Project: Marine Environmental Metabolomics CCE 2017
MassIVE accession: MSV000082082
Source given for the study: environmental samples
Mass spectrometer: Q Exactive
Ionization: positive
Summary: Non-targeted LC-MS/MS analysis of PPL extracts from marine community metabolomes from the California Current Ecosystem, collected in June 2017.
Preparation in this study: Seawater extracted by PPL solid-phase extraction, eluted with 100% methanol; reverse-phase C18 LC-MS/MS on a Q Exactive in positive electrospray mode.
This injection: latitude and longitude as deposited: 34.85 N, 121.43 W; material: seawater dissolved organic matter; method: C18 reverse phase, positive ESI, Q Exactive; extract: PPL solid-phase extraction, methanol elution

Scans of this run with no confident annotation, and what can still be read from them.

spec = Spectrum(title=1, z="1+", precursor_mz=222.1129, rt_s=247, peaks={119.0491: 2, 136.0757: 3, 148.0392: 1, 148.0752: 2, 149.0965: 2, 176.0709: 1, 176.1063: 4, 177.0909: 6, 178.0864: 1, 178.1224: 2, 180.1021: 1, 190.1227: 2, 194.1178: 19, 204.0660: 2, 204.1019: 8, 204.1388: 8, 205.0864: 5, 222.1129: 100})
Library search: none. No confident formula. Fragments with one fitting formula: 149.0965 C10H13O+, 136.0757 C8H10NO+.

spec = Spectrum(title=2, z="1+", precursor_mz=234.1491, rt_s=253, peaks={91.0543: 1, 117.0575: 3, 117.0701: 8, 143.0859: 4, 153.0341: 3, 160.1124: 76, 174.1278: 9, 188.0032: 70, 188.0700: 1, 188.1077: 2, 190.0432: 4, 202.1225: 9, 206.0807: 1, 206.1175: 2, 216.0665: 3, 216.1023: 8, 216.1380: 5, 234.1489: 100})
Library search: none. No confident formula. Fragments with one fitting formula: 174.1278 C12H16N+, 160.1124 C11H14N+, 117.0701 C9H9+.

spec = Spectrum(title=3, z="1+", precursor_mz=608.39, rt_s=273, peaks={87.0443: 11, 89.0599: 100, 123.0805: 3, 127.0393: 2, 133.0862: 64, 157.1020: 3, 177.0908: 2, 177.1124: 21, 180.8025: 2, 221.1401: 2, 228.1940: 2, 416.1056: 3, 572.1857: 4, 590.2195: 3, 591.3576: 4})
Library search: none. No confident formula. Fragments with one fitting formula: 89.0599 C4H9O2+, 87.0443 C4H7O2+. Often a marker: 89.0599 (polyethylene glycol unit); isomers are possible.

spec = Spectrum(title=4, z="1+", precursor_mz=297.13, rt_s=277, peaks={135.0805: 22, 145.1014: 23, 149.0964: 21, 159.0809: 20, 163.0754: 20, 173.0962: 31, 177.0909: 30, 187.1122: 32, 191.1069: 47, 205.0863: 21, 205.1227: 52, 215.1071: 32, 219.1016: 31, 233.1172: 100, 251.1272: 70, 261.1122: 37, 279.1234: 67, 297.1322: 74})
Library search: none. No confident formula. Fragments with one fitting formula: 135.0805 C9H11O+.

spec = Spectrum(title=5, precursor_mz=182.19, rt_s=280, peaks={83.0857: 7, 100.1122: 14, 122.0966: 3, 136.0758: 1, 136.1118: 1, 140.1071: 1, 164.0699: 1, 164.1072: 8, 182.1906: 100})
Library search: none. No confident formula. Fragments with one fitting formula: 100.1122 C6H14N+, 83.0857 C6H11+.

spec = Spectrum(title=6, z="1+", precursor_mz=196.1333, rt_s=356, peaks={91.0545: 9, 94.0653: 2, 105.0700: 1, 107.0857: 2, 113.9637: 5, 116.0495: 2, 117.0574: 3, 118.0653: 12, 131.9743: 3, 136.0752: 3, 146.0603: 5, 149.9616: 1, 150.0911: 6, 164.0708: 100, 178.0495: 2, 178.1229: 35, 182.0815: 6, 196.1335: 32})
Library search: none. No confident formula. Fragments with one fitting formula: 150.0911 C9H12NO+, 91.0545 C7H7+.

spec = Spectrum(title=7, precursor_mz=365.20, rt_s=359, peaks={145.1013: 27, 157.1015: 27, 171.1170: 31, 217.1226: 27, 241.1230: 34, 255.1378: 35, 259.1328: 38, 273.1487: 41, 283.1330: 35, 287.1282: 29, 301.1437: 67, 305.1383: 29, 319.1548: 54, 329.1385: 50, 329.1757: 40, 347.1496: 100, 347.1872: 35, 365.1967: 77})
Likely calcium adduct ion: CaC16H36NO3Cl+.

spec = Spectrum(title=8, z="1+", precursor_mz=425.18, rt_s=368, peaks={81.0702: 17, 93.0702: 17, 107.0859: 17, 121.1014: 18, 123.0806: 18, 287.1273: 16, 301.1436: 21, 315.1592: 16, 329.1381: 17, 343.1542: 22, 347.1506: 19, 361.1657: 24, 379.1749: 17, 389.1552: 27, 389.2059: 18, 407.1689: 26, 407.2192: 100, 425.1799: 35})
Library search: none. No confident formula. Fragments with one fitting formula: 123.0806 C8H11O+, 107.0859 C8H11+, 93.0702 C7H9+, 81.0702 C6H9+.

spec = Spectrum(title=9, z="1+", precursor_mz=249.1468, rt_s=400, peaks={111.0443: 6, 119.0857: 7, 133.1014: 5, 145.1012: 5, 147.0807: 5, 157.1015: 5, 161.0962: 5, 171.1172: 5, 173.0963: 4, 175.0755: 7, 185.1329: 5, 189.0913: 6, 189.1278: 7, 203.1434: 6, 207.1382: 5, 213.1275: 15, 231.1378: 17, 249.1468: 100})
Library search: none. No confident formula. Fragments with one fitting formula: 119.0857 C9H11+, 111.0443 C6H7O2+.

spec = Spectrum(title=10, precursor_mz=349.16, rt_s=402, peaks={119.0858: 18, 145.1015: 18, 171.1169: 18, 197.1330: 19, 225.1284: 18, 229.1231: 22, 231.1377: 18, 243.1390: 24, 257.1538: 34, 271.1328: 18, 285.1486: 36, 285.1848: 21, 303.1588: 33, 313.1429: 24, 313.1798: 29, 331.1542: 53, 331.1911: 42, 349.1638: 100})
Likely calcium adduct ion: CaC14H31NO4S+.

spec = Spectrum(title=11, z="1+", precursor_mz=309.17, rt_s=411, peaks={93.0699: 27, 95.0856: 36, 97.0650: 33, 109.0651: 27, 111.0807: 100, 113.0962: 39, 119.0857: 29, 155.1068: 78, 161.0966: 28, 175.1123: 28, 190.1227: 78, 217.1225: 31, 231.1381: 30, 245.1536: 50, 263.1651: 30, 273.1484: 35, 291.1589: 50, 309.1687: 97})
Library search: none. No confident formula. Fragments with one fitting formula: 155.1068 C9H15O2+, 119.0857 C9H11+, 113.0962 C7H13O+, 111.0807 C7H11O+, 109.0651 C7H9O+, 97.0650 C6H9O+, 95.0856 C7H11+, 93.0699 C7H9+.

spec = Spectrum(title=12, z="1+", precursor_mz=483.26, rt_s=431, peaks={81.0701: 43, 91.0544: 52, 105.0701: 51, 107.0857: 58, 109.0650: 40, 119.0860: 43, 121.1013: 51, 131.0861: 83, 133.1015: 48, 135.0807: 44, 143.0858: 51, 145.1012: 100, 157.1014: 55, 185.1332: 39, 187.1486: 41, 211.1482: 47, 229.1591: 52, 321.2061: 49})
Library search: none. No confident formula. Fragments with one fitting formula: 143.0858 C11H11+, 135.0807 C9H11O+, 131.0861 C10H11+, 119.0860 C9H11+, 109.0650 C7H9O+, 107.0857 C8H11+, 105.0701 C8H9+, 91.0544 C7H7+, 81.0701 C6H9+. Often a marker: 91.0544 (benzyl or tropylium); isomers are possible.

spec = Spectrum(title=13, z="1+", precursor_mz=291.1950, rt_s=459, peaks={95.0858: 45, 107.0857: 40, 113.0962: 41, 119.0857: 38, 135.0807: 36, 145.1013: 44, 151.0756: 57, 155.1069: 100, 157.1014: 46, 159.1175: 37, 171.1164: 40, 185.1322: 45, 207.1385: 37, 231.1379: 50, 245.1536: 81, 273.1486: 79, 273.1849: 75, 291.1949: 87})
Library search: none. No confident formula. Fragments with one fitting formula: 171.1164 C13H15+, 155.1069 C9H15O2+, 151.0756 C9H11O2+, 135.0807 C9H11O+, 119.0857 C9H11+, 113.0962 C7H13O+, 107.0857 C8H11+, 95.0858 C7H11+.

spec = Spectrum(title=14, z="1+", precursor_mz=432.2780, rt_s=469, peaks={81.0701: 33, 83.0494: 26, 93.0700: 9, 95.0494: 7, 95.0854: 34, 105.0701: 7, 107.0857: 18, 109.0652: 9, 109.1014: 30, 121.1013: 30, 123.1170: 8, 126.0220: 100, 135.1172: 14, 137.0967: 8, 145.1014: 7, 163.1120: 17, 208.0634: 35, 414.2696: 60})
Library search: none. No confident formula. Fragments with one fitting formula: 163.1120 C11H15O+, 137.0967 C9H13O+, 135.1172 C10H15+, 123.1170 C9H15+, 109.1014 C8H13+, 109.0652 C7H9O+, 107.0857 C8H11+, 105.0701 C8H9+, 95.0854 C7H11+, 95.0494 C6H7O+, 93.0700 C7H9+, 83.0494 C5H7O+, 81.0701 C6H9+.

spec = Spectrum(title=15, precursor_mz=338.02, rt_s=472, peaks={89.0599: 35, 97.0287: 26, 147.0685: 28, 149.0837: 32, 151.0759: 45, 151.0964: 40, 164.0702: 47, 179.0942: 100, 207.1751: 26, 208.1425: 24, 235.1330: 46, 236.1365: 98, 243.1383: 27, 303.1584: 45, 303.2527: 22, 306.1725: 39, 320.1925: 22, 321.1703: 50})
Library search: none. No confident formula. Fragments with one fitting formula: 97.0287 C5H5O2+, 89.0599 C4H9O2+. Often a marker: 89.0599 (polyethylene glycol unit); isomers are possible.

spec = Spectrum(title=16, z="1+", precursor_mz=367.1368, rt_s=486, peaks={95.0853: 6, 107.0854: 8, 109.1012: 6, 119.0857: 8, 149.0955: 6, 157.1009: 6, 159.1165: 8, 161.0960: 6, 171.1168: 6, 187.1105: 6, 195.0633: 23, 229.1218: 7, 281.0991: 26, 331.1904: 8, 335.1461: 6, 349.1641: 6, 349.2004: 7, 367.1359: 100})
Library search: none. No confident formula. Fragments with one fitting formula: 171.1168 C13H15+, 119.0857 C9H11+, 109.1012 C8H13+, 107.0854 C8H11+, 95.0853 C7H11+.

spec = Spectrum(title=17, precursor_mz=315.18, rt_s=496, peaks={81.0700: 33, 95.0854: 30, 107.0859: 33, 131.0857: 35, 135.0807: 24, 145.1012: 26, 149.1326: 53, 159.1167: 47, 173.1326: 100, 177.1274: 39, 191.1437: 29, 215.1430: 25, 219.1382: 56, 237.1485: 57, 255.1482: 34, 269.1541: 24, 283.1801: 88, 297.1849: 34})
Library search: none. No confident formula. Fragments with one fitting formula: 149.1326 C11H17+, 135.0807 C9H11O+, 107.0859 C8H11+, 95.0854 C7H11+, 81.0700 C6H9+.

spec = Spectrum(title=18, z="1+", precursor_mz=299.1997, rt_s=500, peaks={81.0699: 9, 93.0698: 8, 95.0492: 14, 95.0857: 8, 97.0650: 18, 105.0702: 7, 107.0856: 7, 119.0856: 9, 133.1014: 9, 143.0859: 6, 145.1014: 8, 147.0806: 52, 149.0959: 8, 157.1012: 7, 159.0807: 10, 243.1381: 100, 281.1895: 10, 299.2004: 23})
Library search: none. No confident formula. Fragments with one fitting formula: 149.0959 C10H13O+, 143.0859 C11H11+, 119.0856 C9H11+, 107.0856 C8H11+, 105.0702 C8H9+, 97.0650 C6H9O+, 95.0857 C7H11+, 95.0492 C6H7O+, 93.0698 C7H9+, 81.0699 C6H9+.

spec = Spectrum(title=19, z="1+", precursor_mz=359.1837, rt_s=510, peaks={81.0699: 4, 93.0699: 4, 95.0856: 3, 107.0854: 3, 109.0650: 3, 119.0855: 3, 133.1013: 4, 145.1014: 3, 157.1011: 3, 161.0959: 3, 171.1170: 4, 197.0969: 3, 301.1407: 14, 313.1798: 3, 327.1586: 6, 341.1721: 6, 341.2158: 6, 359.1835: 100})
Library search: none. No confident formula. Fragments with one fitting formula: 171.1170 C13H15+, 119.0855 C9H11+, 109.0650 C7H9O+, 107.0854 C8H11+, 95.0856 C7H11+, 93.0699 C7H9+, 81.0699 C6H9+.

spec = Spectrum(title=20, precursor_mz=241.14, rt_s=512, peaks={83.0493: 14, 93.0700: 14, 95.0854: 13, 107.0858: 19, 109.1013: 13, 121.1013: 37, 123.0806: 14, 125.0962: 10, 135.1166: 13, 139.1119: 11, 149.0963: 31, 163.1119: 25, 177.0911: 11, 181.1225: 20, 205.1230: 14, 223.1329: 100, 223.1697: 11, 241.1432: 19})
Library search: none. No confident formula.

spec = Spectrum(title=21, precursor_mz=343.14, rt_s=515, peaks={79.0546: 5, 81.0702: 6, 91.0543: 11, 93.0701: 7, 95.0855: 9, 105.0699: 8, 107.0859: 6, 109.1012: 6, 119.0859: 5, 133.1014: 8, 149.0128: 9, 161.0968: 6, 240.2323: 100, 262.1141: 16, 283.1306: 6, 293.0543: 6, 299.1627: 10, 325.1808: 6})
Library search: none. No confident formula. Fragments with one fitting formula: 119.0859 C9H11+, 109.1012 C8H13+, 107.0859 C8H11+, 105.0699 C8H9+, 95.0855 C7H11+, 93.0701 C7H9+, 91.0543 C7H7+, 81.0702 C6H9+, 79.0546 C6H7+.

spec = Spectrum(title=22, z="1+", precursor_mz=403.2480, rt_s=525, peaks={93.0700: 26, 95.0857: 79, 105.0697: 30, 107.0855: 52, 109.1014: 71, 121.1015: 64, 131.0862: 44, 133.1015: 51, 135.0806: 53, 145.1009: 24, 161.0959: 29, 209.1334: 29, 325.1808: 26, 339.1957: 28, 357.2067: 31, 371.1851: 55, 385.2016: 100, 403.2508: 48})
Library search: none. No confident formula. Fragments with one fitting formula: 135.0806 C9H11O+, 131.0862 C10H11+, 109.1014 C8H13+, 107.0855 C8H11+, 105.0697 C8H9+, 95.0857 C7H11+, 93.0700 C7H9+.

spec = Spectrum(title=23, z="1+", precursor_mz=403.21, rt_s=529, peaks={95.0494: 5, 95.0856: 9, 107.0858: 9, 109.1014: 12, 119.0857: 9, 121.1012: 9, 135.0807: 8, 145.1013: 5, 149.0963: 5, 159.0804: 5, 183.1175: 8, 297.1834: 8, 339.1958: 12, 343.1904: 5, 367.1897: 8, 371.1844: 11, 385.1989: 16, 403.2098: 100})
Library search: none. No confident formula. Fragments with one fitting formula: 149.0963 C10H13O+, 135.0807 C9H11O+, 119.0857 C9H11+, 109.1014 C8H13+, 107.0858 C8H11+, 95.0856 C7H11+, 95.0494 C6H7O+.

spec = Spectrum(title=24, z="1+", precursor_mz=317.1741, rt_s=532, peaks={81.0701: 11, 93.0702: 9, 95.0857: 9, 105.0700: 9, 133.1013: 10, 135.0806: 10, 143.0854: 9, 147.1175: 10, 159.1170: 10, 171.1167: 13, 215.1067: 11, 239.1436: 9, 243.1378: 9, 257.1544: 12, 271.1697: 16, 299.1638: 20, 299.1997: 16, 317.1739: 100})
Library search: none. No confident formula. Fragments with one fitting formula: 171.1167 C13H15+, 147.1175 C11H15+, 143.0854 C11H11+, 135.0806 C9H11O+, 105.0700 C8H9+, 95.0857 C7H11+, 93.0702 C7H9+, 81.0701 C6H9+.

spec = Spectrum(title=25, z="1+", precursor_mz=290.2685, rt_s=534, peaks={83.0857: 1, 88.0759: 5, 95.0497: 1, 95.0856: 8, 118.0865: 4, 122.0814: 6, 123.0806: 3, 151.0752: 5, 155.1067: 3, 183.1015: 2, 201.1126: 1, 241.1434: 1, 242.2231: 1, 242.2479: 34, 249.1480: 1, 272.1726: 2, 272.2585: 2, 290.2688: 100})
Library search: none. No confident formula. Fragments with one fitting formula: 122.0814 C4H12NO3+, 118.0865 C5H12NO2+, 88.0759 C4H10NO+.
